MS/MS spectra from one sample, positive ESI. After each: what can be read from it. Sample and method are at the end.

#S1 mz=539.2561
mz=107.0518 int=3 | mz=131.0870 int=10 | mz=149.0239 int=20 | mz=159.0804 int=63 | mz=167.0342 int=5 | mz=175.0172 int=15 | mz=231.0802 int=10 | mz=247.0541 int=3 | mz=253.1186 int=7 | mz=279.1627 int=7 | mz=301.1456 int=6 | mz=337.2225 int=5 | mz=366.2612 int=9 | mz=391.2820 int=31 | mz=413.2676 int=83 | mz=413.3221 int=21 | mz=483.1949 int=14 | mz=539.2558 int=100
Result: Mass differences fit C4H8 to 483.1949. Fragments with one fitting formula: 131.0870 C10H11+. No formula scored well. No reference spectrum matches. tR 2.9 min.

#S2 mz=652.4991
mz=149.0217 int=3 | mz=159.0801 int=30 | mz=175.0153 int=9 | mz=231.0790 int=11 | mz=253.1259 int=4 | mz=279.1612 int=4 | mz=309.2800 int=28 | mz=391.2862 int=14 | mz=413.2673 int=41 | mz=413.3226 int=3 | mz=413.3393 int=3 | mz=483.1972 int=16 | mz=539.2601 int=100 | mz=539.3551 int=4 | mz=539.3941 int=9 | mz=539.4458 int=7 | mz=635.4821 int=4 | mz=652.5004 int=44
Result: Ion formula C34H70NO10+; adduct and structure open. A better scan would help confirm this. Some main peaks are unassigned, so the spectrum may be mixed. tR 2.9 min.

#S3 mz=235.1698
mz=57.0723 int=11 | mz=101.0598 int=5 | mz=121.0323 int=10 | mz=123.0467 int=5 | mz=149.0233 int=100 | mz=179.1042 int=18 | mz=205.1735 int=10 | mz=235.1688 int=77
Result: Ion formula C15H23O2+; adduct and structure open. A better scan would help confirm this. Some main peaks are unassigned, so the spectrum may be mixed. tR 3.0 min.

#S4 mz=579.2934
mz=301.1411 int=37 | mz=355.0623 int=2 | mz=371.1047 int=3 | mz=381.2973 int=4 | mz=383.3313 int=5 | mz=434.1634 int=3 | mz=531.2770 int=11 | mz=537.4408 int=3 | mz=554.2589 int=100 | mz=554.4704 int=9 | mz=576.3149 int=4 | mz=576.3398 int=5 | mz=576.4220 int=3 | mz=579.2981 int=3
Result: Ion formula probably C32H44NaO8+. A better scan would help confirm this. Some main peaks are unassigned, so the spectrum may be mixed. tR 3.0 min.

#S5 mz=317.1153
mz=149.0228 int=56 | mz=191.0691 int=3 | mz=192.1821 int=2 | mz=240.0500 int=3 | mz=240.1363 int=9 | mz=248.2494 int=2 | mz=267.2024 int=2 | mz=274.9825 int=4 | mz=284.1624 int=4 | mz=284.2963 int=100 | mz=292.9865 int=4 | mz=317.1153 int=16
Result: Ion formula C16H22KO4+; adduct and structure open. A better scan would help confirm this. Some main peaks are unassigned, so the spectrum may be mixed. tR 3.0 min.

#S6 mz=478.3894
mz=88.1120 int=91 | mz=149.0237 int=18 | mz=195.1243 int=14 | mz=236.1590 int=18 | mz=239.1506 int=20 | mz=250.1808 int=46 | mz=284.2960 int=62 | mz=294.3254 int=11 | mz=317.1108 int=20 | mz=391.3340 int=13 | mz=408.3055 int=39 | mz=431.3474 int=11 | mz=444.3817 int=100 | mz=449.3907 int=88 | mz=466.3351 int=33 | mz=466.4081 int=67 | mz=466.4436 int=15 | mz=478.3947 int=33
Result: Ion formula probably C29H52NO4+. tR 3.0 min.
Peaks: m/z 478.3947 C29H52NO4+ (precursor); m/z 284.2960 C18H38NO+ loss of C11H14O3; m/z 250.1808 C15H24NO2+; m/z 149.0237 C8H5O3+; m/z 88.1120 C5H14N+

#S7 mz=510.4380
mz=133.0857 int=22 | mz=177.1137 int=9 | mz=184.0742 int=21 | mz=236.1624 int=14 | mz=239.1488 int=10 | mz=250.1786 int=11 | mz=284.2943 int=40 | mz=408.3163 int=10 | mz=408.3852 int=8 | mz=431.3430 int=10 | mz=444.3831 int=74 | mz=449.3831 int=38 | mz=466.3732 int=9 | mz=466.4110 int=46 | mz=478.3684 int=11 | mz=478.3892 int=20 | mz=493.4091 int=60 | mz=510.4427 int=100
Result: No formula scored well. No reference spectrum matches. tR 3.0 min.

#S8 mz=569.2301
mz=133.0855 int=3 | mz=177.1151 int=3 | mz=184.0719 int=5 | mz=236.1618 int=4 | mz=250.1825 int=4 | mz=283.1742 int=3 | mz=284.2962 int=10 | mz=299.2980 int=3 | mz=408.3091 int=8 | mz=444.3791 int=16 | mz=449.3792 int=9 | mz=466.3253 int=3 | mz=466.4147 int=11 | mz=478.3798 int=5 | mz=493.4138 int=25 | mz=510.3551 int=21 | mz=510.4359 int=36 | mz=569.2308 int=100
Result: Ion formula probably C33H38KO6+. Another ion of the same compound would help confirm this. Some main peaks are unassigned, so the spectrum may be mixed. tR 3.0 min.

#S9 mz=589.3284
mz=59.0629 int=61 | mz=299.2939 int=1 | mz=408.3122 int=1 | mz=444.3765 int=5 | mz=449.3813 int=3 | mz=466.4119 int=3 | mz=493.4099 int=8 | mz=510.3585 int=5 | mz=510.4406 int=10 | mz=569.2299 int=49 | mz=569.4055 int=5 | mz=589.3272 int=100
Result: Ion formula probably C35H45N2O6+. Another ion of the same compound would help confirm this. Some main peaks are unassigned, so the spectrum may be mixed. tR 3.0 min.

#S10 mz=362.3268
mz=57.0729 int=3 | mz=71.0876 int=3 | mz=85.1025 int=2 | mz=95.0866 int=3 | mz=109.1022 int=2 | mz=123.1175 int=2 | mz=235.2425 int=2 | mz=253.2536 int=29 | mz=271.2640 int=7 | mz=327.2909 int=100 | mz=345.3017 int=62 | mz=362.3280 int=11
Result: Probably MG 17:0, C20H40O4, as [M+NH4]+. tR 3.1 min.
Peaks: m/z 362.3280 C20H44NO4+ (precursor); m/z 345.3017 C20H41O4+ loss of NH3; m/z 327.2909 C20H39O3+ loss of H2O + NH3; m/z 271.2640 C17H35O2+ loss of C3H9NO2; m/z 253.2536 C17H33O+ loss of C3H11NO3

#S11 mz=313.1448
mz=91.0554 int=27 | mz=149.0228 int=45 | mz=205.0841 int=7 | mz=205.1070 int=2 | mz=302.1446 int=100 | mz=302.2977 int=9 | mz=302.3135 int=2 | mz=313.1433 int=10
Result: Ion formula C19H21O4+; adduct and structure open. Some main peaks are unassigned, so the spectrum may be mixed. tR 3.1 min.

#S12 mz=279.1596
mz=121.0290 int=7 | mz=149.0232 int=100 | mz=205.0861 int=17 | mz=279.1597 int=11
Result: Tentatively Dibutyl phthalate, CCCCOC(=O)c1ccccc1C(=O)OCCCC or a related isomer (C16H22O4, [M+H]+). Class: Benzene and substituted derivatives. tR 3.2 min.
Peaks: m/z 279.1597 C16H23O4+ (precursor); m/z 205.0861 C12H13O3+ loss of C4H10O; m/z 149.0232 C8H5O3+ loss of C8H18O; m/z 121.0290 C7H5O2+ loss of C9H18O2
Candidates for C16H22O4 [M+H]+, with the chance of each: Dibutyl phthalate, CCCCOC(=O)c1ccccc1C(=O)OCCCC, p=0.34; Octyl hydrogen phthalate, CCCCCCCCOC(=O)c1ccccc1C(=O)O, p=0.08; Butyl isobutyl phthalate, CCCCOC(=O)c1ccccc1C(=O)OCC(C)C, p=0.08; other, p=0.50

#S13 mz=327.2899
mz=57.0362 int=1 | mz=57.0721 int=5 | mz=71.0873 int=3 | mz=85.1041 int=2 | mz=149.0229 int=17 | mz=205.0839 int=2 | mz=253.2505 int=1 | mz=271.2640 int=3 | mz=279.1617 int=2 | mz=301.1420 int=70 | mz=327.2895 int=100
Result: Ion formula C20H39O3+; adduct and structure open. A better scan would help confirm this. tR 3.2 min.

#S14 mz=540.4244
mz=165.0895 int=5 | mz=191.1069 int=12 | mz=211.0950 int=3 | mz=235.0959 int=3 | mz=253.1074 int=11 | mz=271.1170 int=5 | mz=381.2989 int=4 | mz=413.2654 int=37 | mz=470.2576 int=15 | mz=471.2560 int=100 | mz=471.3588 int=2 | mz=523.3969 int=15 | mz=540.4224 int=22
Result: Ion formula probably C31H58NO6+. Another ion of the same compound would help confirm this. Some main peaks are unassigned, so the spectrum may be mixed. tR 3.2 min.

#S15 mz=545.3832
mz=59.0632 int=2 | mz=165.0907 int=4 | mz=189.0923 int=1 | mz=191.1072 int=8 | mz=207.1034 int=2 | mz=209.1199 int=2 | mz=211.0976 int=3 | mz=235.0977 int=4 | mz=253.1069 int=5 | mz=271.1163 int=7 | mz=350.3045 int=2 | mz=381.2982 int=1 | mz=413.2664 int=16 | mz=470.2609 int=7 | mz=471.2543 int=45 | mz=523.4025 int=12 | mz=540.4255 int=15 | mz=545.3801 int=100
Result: Ion formula probably C31H54NaO6+. tR 3.2 min.

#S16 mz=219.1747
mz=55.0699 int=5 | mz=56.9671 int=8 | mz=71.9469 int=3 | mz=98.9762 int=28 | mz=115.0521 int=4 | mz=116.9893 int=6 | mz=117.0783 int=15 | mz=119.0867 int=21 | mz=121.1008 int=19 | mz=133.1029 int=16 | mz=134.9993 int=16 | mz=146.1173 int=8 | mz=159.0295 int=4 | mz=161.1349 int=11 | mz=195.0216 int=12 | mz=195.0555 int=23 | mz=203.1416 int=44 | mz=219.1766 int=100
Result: Ion formula probably C15H23O+. tR 3.3 min.

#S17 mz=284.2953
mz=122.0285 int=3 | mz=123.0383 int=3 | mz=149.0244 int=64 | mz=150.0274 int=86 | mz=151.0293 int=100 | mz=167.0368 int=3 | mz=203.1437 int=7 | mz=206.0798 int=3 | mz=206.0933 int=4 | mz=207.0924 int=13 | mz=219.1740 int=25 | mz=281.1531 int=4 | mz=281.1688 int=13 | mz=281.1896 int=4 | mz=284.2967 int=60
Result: Ion formula probably C18H38NO+. Some main peaks are unassigned, so the spectrum may be mixed. tR 3.3 min.

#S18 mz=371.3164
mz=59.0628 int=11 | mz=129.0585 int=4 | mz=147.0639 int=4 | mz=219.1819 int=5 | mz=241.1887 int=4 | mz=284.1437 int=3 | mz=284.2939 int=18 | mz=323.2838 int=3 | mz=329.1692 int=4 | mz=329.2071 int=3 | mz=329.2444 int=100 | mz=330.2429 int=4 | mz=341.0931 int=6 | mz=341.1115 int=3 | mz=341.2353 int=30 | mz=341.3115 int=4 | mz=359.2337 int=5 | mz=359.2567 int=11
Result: Ion formula C22H43O4+; adduct and structure open. A better scan would help confirm this. Some main peaks are unassigned, so the spectrum may be mixed. tR 3.3 min.

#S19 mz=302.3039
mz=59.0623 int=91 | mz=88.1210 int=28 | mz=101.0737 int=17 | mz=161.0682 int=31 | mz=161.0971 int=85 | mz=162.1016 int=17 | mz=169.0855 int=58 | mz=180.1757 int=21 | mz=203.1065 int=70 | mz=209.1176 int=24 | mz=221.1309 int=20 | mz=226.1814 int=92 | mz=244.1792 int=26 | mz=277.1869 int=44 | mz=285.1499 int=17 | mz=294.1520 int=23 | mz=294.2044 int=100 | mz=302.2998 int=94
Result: Ion formula probably C18H40NO2+. A better scan would help confirm this. tR 3.3 min.

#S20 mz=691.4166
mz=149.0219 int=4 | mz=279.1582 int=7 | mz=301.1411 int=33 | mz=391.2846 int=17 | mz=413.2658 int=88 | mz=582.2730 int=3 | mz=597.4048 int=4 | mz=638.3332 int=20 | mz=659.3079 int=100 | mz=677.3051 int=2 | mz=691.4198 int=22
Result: Ion formula probably C40H60NaO8+. A better scan would help confirm this. tR 3.3 min.
Peaks: m/z 691.4198 C40H60NaO8+ (precursor); m/z 413.2658 C24H38NaO4+; m/z 301.1411 C16H22NaO4+
Candidates for C40H60O8 [M+Na]+, with the chance of each: CCC(C)C(=O)c1c(O)c(CC=C(C)C)c(O)c(C(CCCCC(C)C)c2c(O)c(CC=C(C)C)c(O)c(C(O)C(C)CC)c2O)c1O (in silico), p=0.12; other, p=0.88

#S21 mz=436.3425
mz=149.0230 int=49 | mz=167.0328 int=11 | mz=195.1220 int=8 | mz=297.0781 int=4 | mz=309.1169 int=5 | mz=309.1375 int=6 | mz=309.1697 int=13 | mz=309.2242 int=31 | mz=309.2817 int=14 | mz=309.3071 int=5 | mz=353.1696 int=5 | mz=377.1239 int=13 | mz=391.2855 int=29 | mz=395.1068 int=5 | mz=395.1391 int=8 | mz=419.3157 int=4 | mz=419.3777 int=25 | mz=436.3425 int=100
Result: Ion formula probably C26H46NO4+. tR 3.4 min.

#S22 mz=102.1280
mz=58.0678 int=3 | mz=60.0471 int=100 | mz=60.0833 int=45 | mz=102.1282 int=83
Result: Ion formula probably C6H16N+. Some main peaks are unassigned, so the spectrum may be mixed. tR 3.4 min.

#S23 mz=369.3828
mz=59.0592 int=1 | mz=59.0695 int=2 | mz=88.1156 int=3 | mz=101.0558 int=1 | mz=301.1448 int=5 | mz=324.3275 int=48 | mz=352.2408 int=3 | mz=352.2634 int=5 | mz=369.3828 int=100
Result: Likely formula C23H48N2O ([M+H]+, ion C23H49N2O+). tR 3.4 min.
Peaks: m/z 369.3828 C23H49N2O+ (precursor); m/z 324.3275 C21H42NO+ loss of C2H7N
Candidates for C23H48N2O [M+H]+, with the chance of each: Stearamidopropyl dimethylamine, CCCCCCCCCCCCCCCCCC(=O)NCCCN(C)C, p=0.46; N-[3-(dimethylamino)propyl]-16-methylheptadecanamide, CC(C)CCCCCCCCCCCCCCC(=O)NCCCN(C)C, p=0.18; N-[1-(dimethylamino)propan-2-yl]octadecanamide, CCCCCCCCCCCCCCCCCC(=O)NC(C)CN(C)C, p=0.05; other, p=0.31

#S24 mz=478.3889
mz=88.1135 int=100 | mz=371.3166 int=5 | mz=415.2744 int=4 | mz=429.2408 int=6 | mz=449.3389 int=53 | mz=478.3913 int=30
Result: Ion formula probably C29H52NO4+. tR 3.4 min.
Peaks: m/z 478.3913 C29H52NO4+ (precursor); m/z 371.3166 C22H43O4+ loss of C7H9N; m/z 88.1135 C5H14N+

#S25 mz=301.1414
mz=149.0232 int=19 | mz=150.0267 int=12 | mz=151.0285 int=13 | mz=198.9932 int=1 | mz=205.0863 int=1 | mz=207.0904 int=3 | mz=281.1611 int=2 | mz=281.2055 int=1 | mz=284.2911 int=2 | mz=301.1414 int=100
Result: Likely formula C16H22O4 ([M+Na]+, ion C16H22NaO4+). tR 3.4 min.

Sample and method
Organism or sample type: Mus musculus
Material: retinal tissue
Genotype: wild type
Time: 1 year old
Data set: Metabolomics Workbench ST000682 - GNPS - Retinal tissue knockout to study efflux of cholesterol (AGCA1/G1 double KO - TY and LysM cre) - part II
Keywords: Metabolomics Workbench, ST000682, MS analysis
Repository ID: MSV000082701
